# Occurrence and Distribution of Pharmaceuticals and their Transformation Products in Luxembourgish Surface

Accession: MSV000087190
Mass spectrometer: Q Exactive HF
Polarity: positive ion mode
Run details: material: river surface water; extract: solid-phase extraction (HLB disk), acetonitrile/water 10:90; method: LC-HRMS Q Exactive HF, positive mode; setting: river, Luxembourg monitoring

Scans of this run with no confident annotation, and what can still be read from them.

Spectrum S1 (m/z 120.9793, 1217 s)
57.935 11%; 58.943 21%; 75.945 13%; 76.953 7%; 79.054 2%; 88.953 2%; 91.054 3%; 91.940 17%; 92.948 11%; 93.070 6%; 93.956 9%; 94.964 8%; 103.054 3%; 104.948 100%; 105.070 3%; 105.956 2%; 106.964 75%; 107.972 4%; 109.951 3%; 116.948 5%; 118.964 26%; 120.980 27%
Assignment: Likely inorganic or metal-containing ion.

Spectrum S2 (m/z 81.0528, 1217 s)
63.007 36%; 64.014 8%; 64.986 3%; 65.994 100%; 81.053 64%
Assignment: Best ion formula, uncertain: C5H6N+. The selected precursor is its M+1 isotope peak.

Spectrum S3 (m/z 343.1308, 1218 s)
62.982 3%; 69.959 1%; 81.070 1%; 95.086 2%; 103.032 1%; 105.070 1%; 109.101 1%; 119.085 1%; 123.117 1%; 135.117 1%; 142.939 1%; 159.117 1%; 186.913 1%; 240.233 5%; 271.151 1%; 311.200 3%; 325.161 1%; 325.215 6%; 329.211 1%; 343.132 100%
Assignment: Low-mass fragments fit 159.117 C12H15+, 135.117 C10H15+, 123.117 C9H15+, 119.085 C9H11+, 109.101 C8H13+, 105.070 C8H9+, 95.086 C7H11+, 81.070 C6H9+. No formula scored well. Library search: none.

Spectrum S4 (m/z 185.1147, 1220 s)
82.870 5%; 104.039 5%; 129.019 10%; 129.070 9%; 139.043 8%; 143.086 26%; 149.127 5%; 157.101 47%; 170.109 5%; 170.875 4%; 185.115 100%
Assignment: No formula scored well. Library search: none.

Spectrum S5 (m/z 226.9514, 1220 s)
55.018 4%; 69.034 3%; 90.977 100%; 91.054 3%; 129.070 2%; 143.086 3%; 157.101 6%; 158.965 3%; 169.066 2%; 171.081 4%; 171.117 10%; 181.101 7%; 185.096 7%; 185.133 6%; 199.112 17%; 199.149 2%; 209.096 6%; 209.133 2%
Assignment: Reads as salt cluster ion (C3HO4F3Na3+).

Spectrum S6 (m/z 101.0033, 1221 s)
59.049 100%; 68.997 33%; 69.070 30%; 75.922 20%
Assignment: Best ion formula, uncertain: C2H6NaOS+. Another ion of the same compound would help confirm this.

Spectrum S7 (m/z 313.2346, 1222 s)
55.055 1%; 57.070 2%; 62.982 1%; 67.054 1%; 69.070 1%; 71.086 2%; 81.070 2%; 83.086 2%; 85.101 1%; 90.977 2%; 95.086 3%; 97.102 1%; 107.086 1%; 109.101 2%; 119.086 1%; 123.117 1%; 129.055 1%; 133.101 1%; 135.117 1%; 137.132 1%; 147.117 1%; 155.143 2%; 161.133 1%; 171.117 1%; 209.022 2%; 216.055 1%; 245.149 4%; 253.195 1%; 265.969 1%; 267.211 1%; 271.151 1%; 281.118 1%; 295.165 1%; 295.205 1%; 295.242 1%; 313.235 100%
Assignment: Low-mass fragments fit 109.101 C8H13+, 107.086 C8H11+, 97.102 C7H13+, 95.086 C7H11+, 85.101 C6H13+, 83.086 C6H11+, 81.070 C6H9+, 71.086 C5H11+, 69.070 C5H9+, 67.054 C5H7+, 57.070 C4H9+, 55.055 C4H7+. No formula scored well. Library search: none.

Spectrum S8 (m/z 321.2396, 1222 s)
57.070 5% C4H9+; 69.070 9% C5H9+; 81.070 6% C6H9+; 83.086 12% C6H11+; 95.086 12% C7H11+; 97.101 9% C7H13+; 102.127 3%; 107.086 5% C8H11+; 109.101 13% C8H13+; 123.117 7% C9H15+; 133.102 4% C10H13+; 135.117 5% C10H15+; 137.133 4% C10H17+; 145.102 3% C11H13+; 149.133 6% C11H17+; 154.163 4%; 163.148 5% C12H19+; 173.011 6%; 189.006 5%; 289.214 3% C17H30NaO2+; 303.231 5% C18H32NaO2+; 307.136 4%; 321.241 100% C18H34NaO3+ (precursor)
Assignment: Best ion formula, uncertain: C18H34NaO3+.

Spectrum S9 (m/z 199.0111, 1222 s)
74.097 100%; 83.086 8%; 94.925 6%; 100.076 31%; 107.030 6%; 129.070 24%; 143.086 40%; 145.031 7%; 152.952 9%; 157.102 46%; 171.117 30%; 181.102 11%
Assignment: Reads as nickel adduct ion (NiC4H13O5+). This scan alone may not settle the call.

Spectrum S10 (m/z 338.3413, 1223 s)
55.054 12% C4H7+; 57.070 57% C4H9+; 67.054 17% C5H7+; 69.070 72% C5H9+; 71.086 52% C5H11+; 81.070 52% C6H9+; 83.086 94% C6H11+; 85.101 27% C6H13+; 86.060 14% C4H8NO+; 93.070 11% C7H9+; 95.086 62% C7H11+; 97.065 20% C6H9O+; 97.101 100% C7H13+; 100.076 33% C5H10NO+; 107.086 21% C8H11+; 109.101 39% C8H13+; 111.081 21% C7H11O+; 111.117 47% C8H15+; 114.092 42% C6H12NO+; 121.101 37% C9H13+; 123.117 29% C9H15+; 125.096 24% C8H13O+; 125.133 16% C9H17+; 128.107 27% C7H14NO+; 135.117 56% C10H15+; 137.133 15% C10H17+; 139.112 16% C9H15O+; 142.123 18% C8H16NO+; 149.133 48% C11H17+; 153.128 11% C10H17O+; 156.138 10% C9H18NO+; 163.148 26% C12H19+; 177.164 12% C13H21+; 303.305 33% C22H39+; 321.316 41% C22H41O+; 338.342 63% C22H44NO+ (precursor)
Assignment: C22H44NO+; most likely C22H43NO as [M+H]+. No structure assigned. Likely class: Fatty Acyls.

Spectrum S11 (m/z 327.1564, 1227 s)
57.070 33% C4H9+; 62.982 2%; 67.054 2% C5H7+; 81.070 2% C6H9+; 83.086 2% C6H11+; 89.060 10%; 95.086 4% C7H11+; 109.101 6% C8H13+; 121.101 2% C9H13+; 123.117 2% C9H15+; 127.112 21% C8H15O+; 133.086 2%; 133.101 2% C10H13+; 134.004 2%; 159.117 2% C12H15+; 207.897 4%; 207.909 3%; 263.199 7%; 281.226 2%; 295.165 2%; 309.222 3%; 327.157 100% C18H24NaO4+ (precursor)
Assignment: Best ion formula, uncertain: C18H24NaO4+. This scan alone may not settle the call.
Possible structures for C18H24O4 [M+Na]+ (probability): Estetrol, CC12CCC3c4ccc(O)cc4CCC3C1C(O)C(O)C2O (25%) | something else (75%)

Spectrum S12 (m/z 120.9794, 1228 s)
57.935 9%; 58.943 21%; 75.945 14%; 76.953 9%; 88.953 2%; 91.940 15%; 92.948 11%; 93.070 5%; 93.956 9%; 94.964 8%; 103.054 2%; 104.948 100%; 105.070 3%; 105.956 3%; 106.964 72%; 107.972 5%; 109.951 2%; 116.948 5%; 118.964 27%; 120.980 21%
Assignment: Likely inorganic or metal-containing ion.

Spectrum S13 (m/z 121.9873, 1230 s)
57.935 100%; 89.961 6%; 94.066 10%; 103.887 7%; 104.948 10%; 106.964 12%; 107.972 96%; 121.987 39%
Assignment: Likely inorganic or metal-containing ion.

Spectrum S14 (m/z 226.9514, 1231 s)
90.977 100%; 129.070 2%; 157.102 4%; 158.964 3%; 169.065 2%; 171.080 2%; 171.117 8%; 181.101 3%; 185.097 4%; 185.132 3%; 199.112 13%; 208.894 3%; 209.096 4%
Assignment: Reads as salt cluster ion (C3HO4F3Na3+).

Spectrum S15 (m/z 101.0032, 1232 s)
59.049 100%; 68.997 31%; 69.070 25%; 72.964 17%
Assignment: The ion is C2H6NaOS+. Another ion of the same compound would help confirm this.
